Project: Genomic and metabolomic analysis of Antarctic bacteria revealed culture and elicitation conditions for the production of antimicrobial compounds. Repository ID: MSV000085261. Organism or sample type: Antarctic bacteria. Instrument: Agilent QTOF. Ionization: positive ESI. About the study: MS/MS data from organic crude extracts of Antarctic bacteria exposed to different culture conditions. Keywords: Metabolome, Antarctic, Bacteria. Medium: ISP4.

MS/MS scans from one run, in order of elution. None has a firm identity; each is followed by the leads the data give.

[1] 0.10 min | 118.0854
52.017  36 C3H2N+ (loss of C2H10O2)
58.065  100 C3H8N+ (loss of C2H4O2)
Identity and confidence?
Ion formula C5H12NO2+; adduct and structure open. This scan alone may not settle the call.

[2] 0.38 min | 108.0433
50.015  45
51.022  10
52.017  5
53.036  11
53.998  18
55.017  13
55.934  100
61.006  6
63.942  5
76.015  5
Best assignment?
Ion C6H6NO+, likely [M+H]+ of C6H5NO; structure open. Some main peaks are unassigned, so the spectrum may be mixed.

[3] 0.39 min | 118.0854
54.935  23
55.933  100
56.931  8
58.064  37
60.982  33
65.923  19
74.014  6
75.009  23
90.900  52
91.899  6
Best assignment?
Likely inorganic or metal-containing ion.

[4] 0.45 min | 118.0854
55.933  46
56.048  76 C3H6N+ (loss of C2H6O2)
58.064  100 C3H8N+ (loss of C2H4O2)
Best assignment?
Ion formula C5H12NO2+; adduct and structure open.

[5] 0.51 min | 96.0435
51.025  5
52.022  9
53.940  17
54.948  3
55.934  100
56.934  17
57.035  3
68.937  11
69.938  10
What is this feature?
Best ion formula, uncertain: C5H6NO+. This scan alone may not settle the call. Some main peaks are unassigned, so the spectrum may be mixed.

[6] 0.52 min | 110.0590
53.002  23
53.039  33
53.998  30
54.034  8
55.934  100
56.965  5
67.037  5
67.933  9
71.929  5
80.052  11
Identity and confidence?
Ion C6H8NO+, likely [M+H]+ of C6H7NO; structure open. Some main peaks are unassigned, so the spectrum may be mixed.

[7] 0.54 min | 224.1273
50.012  9
51.023  100 C4H3+
53.040  11
65.040  27
77.038  92 C6H5+
78.043  28
89.038  18 C7H5+
91.055  38 C7H7+
101.035  6
130.058  5
Identity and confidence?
Ion formula C12H18NO3+; adduct and structure open. This scan alone may not settle the call.

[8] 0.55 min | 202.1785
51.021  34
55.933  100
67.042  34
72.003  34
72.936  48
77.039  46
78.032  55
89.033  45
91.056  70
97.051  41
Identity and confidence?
Best ion formula, uncertain: C11H24NO2+. This scan alone may not settle the call. Some main peaks are unassigned, so the spectrum may be mixed.

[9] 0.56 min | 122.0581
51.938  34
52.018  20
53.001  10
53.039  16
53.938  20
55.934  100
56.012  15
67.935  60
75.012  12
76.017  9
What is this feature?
Ion formula C5H9NNaO+; adduct and structure open. Another ion of the same compound would help confirm this. Some main peaks are unassigned, so the spectrum may be mixed.

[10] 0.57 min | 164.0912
50.015  17
53.013  47 C2HN2+
53.026  24
54.020  27
65.014  19 C3HN2+ (loss of C4H9N3)
66.022  100
67.029  33 C3H3N2+ (loss of C4H7N3)
76.015  18
94.036  12
95.036  13
Best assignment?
[M+H]+ of C7H9N5, probably 6-dimethylaminopurine, CN(C)c1ncnc2nc[nH]c12.
Ranked candidates for C7H9N5 [M+H]+: 85% 6-dimethylaminopurine, CN(C)c1ncnc2nc[nH]c12; 15% other

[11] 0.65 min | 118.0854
50.013  18
58.065  100 C3H8N+ (loss of C2H4O2)
What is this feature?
Best ion formula, uncertain: C5H12NO2+.

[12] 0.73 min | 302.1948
53.039  17 C4H5+
55.056  40 C4H7+
58.065  40 C3H8N+
65.042  18
77.040  32
79.053  25 C6H7+
81.068  30
84.081  100 C5H10N+
85.083  22
102.088  23
What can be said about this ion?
Ion C15H28NO5+, likely [M+H]+ of C15H27NO5; structure open.
Ranked candidates for C15H27NO5 [M+H]+: 11% CC1(C)CC(OC(=O)CCC(=O)O)CC(C)(C)N1CCO; 4% CC1(C)CC(O)CC(C)(C)N1CCOC(=O)CCC(=O)O; 85% other

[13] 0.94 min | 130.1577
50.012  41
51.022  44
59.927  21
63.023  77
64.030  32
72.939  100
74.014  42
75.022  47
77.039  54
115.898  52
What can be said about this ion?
Best ion formula, uncertain: C8H20N+. This scan alone may not settle the call. Some main peaks are unassigned, so the spectrum may be mixed.

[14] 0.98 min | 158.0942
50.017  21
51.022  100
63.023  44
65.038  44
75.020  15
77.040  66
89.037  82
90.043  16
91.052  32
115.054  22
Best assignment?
Low-mass fragments fit 63.023 C5H3+. Formula: undetermined. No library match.

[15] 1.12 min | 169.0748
51.012  14
62.004  16 C4N+
63.011  100
65.026  29
75.008  17
76.015  12
89.025  92
114.032  18
115.041  17
140.032  13
What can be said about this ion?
Ion C11H9N2+, likely [M+H]+ of C11H8N2; structure open. This scan alone may not settle the call.
Ranked candidates for C11H8N2 [M+H]+: 48% Norharman, c1ccc2c(c1)[nH]c1cnccc12; 4% C1=Cc2c[nH]c3cccc(c23)C=N1; 48% other

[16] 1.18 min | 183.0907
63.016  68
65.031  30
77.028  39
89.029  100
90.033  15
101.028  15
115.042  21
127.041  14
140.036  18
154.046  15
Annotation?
Best ion formula, uncertain: C12H11N2+. This scan alone may not settle the call. Some main peaks are unassigned, so the spectrum may be mixed.

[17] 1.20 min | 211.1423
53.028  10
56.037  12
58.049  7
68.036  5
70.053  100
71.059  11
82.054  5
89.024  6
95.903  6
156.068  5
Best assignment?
Best ion formula, uncertain: C11H19N2O2+. This scan alone may not settle the call.

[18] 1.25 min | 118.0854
50.014  27
51.021  32 C4H3+ (loss of CH9NO2)
52.014  10
57.043  10
58.064  100 C3H8N+ (loss of C2H4O2)
61.004  24
62.015  33
62.930  12
65.041  17
75.020  18
What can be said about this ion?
Ion formula C5H12NO2+; adduct and structure open. This scan alone may not settle the call.

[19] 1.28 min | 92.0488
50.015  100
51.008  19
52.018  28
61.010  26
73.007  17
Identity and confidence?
Best ion formula, uncertain: C6H6N+.

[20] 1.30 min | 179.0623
52.030  30
65.037  50 C5H5+
68.978  100 C3HS+
69.987  42
79.038  23
81.986  62
94.995  56 C5H3S+ (loss of C4H8N2)
96.001  45
108.002  41
109.006  62
Which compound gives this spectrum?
Best ion formula, uncertain: C9H11N2S+.

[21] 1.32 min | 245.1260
51.023  13 C4H3+
69.045  5 C3H5N2+
70.065  100 C4H8N+
72.936  7
77.039  27 C6H5+
91.053  13 C7H7+
98.049  5
103.053  7 C8H7+
109.075  6 C6H9N2+
160.092  5
Which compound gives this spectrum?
[M+H]+ of C14H16N2O2; a weak lead is cyclo(L-Phe-D-Pro), O=C1NC(Cc2ccccc2)C(=O)N2CCCC12 or something close to it.
Ranked candidates for C14H16N2O2 [M+H]+: 68% cyclo(L-Phe-D-Pro), O=C1NC(Cc2ccccc2)C(=O)N2CCCC12; 32% other

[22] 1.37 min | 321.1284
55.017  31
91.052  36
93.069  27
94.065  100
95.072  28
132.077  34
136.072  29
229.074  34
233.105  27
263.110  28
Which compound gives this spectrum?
Low-mass fragments fit 94.065 C6H8N+, 55.017 C3H3O+. Formula: undetermined. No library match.

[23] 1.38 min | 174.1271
51.022  93 C4H3+
63.021  26
65.038  23 C5H5+
77.037  95 C6H5+ (loss of C6H11N)
89.038  83 C7H5+ (loss of C5H11N)
90.044  36
91.052  82
102.044  38
115.053  100 C9H7+ (loss of C3H9N)
130.061  26
What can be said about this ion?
Ion formula C12H16N+; adduct and structure open. This scan alone may not settle the call.

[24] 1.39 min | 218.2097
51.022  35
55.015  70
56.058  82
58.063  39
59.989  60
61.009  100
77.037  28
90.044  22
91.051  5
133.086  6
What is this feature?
Best ion formula, uncertain: C12H28NO2+. This scan alone may not settle the call. Some main peaks are unassigned, so the spectrum may be mixed.

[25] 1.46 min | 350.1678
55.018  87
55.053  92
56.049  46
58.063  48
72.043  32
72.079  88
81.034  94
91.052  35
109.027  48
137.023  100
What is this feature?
Low-mass fragments fit 72.079 C4H10N+, 72.043 C3H6NO+, 56.049 C3H6N+, 55.053 C4H7+, 55.018 C3H3O+. Formula: undetermined. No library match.

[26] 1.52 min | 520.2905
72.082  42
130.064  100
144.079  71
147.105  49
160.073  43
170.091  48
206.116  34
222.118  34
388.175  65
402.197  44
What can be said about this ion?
Low-mass fragments fit 72.082 C4H10N+. Formula: undetermined. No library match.

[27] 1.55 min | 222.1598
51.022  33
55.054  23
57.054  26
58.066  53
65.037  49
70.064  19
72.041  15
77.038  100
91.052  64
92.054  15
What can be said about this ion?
Low-mass fragments fit 70.064 C4H8N+, 58.066 C3H8N+, 55.054 C4H7+. Formula: undetermined. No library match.

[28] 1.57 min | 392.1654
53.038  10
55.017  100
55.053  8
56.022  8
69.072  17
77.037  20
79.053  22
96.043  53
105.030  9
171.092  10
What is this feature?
Low-mass fragments fit 55.053 C4H7+, 55.017 C3H3O+. Formula: undetermined. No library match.

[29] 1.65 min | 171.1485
51.022  100 C4H3+
53.037  36 C4H5+
56.011  31
63.021  52 C5H3+
77.037  40 C6H5+ (loss of C3H14N2O)
101.034  39
103.049  21
115.052  43
116.055  23
130.062  18
What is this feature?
Ion C9H19N2O+, likely [M+H]+ of C9H18N2O; structure open. This scan alone may not settle the call.

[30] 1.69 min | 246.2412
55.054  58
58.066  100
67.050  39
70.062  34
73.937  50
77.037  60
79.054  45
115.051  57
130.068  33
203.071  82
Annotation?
Best ion formula, uncertain: C14H32NO2+. This scan alone may not settle the call. Some main peaks are unassigned, so the spectrum may be mixed.

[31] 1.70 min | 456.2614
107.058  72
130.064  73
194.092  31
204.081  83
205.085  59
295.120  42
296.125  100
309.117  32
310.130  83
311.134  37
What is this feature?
Formula: undetermined. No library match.

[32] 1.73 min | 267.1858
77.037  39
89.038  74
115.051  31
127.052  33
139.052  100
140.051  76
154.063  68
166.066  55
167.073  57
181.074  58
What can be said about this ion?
Probably not a sample metabolite as such: calcium adduct ion, CaC14H29NO+.

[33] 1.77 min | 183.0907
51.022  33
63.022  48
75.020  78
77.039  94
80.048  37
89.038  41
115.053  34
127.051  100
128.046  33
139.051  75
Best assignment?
Ion formula C12H11N2+; adduct and structure open. This scan alone may not settle the call. Some main peaks are unassigned, so the spectrum may be mixed.

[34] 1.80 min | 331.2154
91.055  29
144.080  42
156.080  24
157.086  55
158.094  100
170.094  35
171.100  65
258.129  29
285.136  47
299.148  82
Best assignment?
Best ion formula, uncertain: C23H27N2+. Some main peaks are unassigned, so the spectrum may be mixed.
